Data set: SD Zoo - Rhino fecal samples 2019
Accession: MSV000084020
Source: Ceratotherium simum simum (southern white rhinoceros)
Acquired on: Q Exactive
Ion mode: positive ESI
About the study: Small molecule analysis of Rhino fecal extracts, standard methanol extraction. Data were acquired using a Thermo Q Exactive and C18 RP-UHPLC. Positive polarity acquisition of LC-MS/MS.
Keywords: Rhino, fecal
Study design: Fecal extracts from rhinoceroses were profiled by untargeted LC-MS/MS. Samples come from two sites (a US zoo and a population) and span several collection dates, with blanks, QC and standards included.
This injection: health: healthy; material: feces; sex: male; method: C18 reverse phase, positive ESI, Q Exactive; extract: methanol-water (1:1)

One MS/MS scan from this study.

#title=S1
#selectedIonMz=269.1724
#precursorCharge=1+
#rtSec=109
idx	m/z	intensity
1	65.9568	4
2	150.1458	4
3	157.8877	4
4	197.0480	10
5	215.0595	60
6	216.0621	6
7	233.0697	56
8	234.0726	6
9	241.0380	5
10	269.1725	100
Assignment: Ion formula probably C13H26NaO4+.
